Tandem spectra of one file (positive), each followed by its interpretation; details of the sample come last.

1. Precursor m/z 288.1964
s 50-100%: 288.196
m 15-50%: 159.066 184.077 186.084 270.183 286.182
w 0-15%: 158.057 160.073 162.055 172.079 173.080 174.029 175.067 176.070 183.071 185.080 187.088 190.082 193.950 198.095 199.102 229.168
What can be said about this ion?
The ion is C18H26NO2+. RT 3.8 min.

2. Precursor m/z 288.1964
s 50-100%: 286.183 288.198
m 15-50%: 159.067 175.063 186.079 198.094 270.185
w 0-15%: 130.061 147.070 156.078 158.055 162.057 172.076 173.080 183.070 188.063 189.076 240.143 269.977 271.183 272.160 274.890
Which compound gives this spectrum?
The ion is C18H26NO2+. RT 3.8 min.

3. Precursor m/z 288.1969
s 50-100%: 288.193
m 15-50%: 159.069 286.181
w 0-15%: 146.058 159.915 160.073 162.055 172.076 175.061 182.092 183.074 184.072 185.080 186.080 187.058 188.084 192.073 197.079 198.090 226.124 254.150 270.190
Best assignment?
The ion is C18H26NO2+. RT 3.9 min.

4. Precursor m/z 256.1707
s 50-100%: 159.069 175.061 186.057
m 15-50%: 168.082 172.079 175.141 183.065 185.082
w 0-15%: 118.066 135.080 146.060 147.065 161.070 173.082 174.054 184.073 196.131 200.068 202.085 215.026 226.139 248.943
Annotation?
Probably not a sample metabolite as such: calcium adduct ion, CaC13H28O2+. (p = 0.89). RT 3.9 min.

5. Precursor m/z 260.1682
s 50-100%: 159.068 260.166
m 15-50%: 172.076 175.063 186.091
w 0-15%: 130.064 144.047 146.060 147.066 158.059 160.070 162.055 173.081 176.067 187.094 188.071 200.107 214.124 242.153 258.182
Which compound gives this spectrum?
Probably not a sample metabolite as such: calcium adduct ion, CaC15H26N+. (p = 0.70). RT 3.9 min.

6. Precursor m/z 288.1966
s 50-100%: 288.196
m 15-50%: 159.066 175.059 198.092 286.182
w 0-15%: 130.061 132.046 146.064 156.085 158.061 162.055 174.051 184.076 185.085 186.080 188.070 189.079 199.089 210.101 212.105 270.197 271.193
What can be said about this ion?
The ion is C18H26NO2+. RT 4.0 min.

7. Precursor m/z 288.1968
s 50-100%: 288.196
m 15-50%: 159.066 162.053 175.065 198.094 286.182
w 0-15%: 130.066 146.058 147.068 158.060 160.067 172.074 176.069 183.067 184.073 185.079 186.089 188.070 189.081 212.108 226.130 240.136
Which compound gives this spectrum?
The ion is C18H26NO2+. RT 4.0 min.

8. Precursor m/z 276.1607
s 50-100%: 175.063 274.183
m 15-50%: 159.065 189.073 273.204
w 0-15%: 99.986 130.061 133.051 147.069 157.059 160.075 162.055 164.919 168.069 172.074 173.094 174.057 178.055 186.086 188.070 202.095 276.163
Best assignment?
The ion is C16H22NO3+. A better scan would help confirm this. RT 4.1 min.

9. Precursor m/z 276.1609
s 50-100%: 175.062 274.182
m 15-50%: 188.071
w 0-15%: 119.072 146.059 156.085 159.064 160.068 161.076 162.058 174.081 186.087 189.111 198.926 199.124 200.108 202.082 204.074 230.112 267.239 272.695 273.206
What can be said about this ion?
Likely formula C16H21NO3 ([M+H]+, ion C16H22NO3+). Much of the strong signal is not assigned to this ion. RT 4.1 min.

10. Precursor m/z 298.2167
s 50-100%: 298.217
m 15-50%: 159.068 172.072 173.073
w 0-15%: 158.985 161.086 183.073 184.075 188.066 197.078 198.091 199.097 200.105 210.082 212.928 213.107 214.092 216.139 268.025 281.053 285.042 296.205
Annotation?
Ion formula probably C20H28NO+. RT 4.1 min.

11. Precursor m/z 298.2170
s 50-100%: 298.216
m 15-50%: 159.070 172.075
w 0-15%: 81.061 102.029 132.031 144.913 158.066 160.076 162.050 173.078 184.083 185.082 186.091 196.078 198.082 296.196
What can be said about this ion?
Likely formula C20H27NO ([M+H]+, ion C20H28NO+). RT 4.2 min.

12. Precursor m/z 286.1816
s 50-100%: 286.182 [C18H24NO2+ precursor]
m 15-50%: 159.067 172.077 [C11H10NO+] 175.063 184.078 186.080 198.093 [C13H12NO+]
w 0-15%: 130.064 [C9H8N+] 146.062 [C9H8NO+] 158.060 [C10H8NO+] 160.074 [C10H10NO+] 162.054 [C9H8NO2+] 176.073 183.068 185.084 188.073 [C11H10NO2+] 199.096 200.074 202.083 212.104 226.121 [C15H16NO+] 284.200
Identity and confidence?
[M+H]+ of C18H23NO2; best candidate, uncertain: 1-hydroxy-2-(non-1-en-1-yl)quinolin-4-one, CCCCCCCC=Cc1cc(=O)c2ccccc2n1O. Likely class: Quinolines and derivatives. (p = 0.57). RT 4.2 min.
Candidates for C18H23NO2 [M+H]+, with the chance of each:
- 1-hydroxy-2-(non-1-en-1-yl)quinolin-4-one, CCCCCCCC=Cc1cc(=O)c2ccccc2n1O, p=57%
- CCCCCC=CCc1c(C)c(O)c2ccccc2[n+]1[O-], p=17%
- something else, p=26%

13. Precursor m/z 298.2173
s 50-100%: 172.077 [C11H10NO+] 298.219 [C20H28NO+ precursor]
m 15-50%: 159.069 173.075 296.197
w 0-15%: 146.052 158.062 [C10H8NO+] 160.074 161.078 162.059 173.929 176.070 177.044 184.077 [C12H10NO+] 185.083 186.088 188.058 198.092 [C13H12NO+] 210.092 215.120 222.950 256.218
Annotation?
Likely formula C20H27NO ([M+H]+, ion C20H28NO+). Likely class: Quinolines and derivatives. (p = 0.87). RT 4.3 min.
Candidates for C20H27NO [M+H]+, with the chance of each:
- 3-ethyl-2-non-2-enyl-1H-quinolin-4-one, CCCCCCC=CCc1[nH]c2ccccc2c(=O)c1CC, p=15%
- 2-[(Z)-undec-4-enyl]-1H-quinolin-4-one, CCCCCCC=CCCCc1cc(=O)c2ccccc2[nH]1, p=4%
- something else, p=81%

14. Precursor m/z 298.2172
s 50-100%: 298.218 [C20H28NO+ precursor]
m 15-50%: 159.067 172.078 [C11H10NO+]
w 0-15%: 141.065 156.086 160.070 171.040 173.086 173.886 174.097 177.047 183.065 186.086 198.095 200.097 202.113 211.112 [C15H15O+] 212.106 [C14H14NO+] 213.087 239.038 267.146 296.205
Best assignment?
Ion formula probably C20H28NO+. A better scan would help confirm this. (p = 0.80). RT 4.3 min.

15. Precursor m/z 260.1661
s 50-100%: 260.166 [C16H22NO2+ precursor]
m 15-50%: 175.063
w 0-15%: 77.038 128.041 133.051 146.058 [C9H8NO+] 147.068 159.070 160.073 162.066 170.058 174.052 176.067 186.056 187.058 188.071 [C11H10NO2+] 189.080 200.074 201.082 258.147
Best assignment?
Likely formula C16H21NO2 ([M+H]+, ion C16H22NO2+). (p = 0.77). RT 4.3 min.
Candidates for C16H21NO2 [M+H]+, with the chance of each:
- 2-heptyl-3-hydroxy-4(1H)-Quinolone, CCCCCCCc1nc2ccccc2c(O)c1O, p=38%
- something else, p=62%

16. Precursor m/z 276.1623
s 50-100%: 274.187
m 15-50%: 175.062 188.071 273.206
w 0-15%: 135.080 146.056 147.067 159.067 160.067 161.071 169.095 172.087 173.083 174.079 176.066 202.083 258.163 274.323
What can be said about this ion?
Ion formula probably C16H22NO3+. A better scan would help confirm this. Much of the strong signal is not assigned to this ion. RT 4.4 min.

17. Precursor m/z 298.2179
s 50-100%: 172.076 [C11H10NO+] 298.218 [C20H28NO+ precursor]
m 15-50%: 159.066 173.082
w 0-15%: 130.063 146.059 [C9H8NO+] 158.056 160.072 162.055 174.058 184.078 [C12H10NO+] 186.088 196.075 197.088 198.088 199.098 210.091 211.101 213.116 224.111 229.139 296.206
Annotation?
Tentatively CCCCCCCCC=CCc1cc(=O)c2ccccc2[nH]1 or a related isomer (C20H27NO, [M+H]+). (p = 0.50). RT 4.4 min.
Candidates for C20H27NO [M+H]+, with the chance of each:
- CCCCCCCCC=CCc1cc(=O)c2ccccc2[nH]1, p=50%
- 2-[(E)-dec-1-enyl]-1-methylquinolin-4-one, CCCCCCCCC=Cc1cc(=O)c2ccccc2n1C, p=6%
- 2-octyl-1-prop-1-enylquinolin-4-one, CC=Cn1c(CCCCCCCC)cc(=O)c2ccccc21, p=4%
- something else, p=40%

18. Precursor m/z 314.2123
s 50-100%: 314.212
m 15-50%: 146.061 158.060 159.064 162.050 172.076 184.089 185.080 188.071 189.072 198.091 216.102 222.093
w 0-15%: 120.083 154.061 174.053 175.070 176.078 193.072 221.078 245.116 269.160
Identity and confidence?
The ion is C20H28NO2+. RT 4.4 min.

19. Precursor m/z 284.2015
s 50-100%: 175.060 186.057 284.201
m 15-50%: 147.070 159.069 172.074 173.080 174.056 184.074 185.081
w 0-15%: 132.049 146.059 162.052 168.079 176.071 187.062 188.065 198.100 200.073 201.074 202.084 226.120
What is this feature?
Probably not a sample metabolite as such: calcium adduct ion, CaC13H30N3O+. (p = 0.91). RT 4.5 min.

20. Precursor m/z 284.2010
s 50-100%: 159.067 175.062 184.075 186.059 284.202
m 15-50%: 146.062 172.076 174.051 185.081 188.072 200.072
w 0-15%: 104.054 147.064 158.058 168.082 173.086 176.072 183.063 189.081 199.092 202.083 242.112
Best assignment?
Probably not a sample metabolite as such: calcium adduct ion, CaC13H30N3O+. (p = 0.91). RT 4.6 min.

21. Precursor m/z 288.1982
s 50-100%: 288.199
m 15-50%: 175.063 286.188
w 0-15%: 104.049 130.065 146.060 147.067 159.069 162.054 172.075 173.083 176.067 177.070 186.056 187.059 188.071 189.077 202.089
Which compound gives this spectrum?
Probably not a sample metabolite as such: magnesium adduct ion, MgC14H29N2ONa+. (p = 0.58). RT 4.6 min.

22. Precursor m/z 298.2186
s 50-100%: 298.218 [C20H28NO+ precursor]
m 15-50%: 159.068 172.076 [C11H10NO+]
w 0-15%: 130.065 146.059 [C9H8NO+] 158.058 [C10H8NO+] 160.073 173.081 175.056 184.074 [C12H10NO+] 185.081 186.092 [C12H12NO+] 196.079 198.091 [C13H12NO+] 199.097 200.105 210.093 211.097 212.106 214.126 228.135 296.202
Identity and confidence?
Tentatively CCCCCCCCC=CCc1cc(=O)c2ccccc2[nH]1 or a related isomer (C20H27NO, [M+H]+). (p = 0.51). RT 4.6 min.
Candidates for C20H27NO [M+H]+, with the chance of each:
- CCCCCCCCC=CCc1cc(=O)c2ccccc2[nH]1, p=51%
- 2-[(E)-dec-1-enyl]-1-methylquinolin-4-one, CCCCCCCCC=Cc1cc(=O)c2ccccc2n1C, p=6%
- 2-octyl-1-prop-1-enylquinolin-4-one, CC=Cn1c(CCCCCCCC)cc(=O)c2ccccc21, p=4%
- something else, p=39%

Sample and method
Organism: Pseudomonas aeruginosa
MS platform: microTOF LC
Extract: ethyl acetate/methanol
Genotype: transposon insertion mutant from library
Strain: PA14
Study: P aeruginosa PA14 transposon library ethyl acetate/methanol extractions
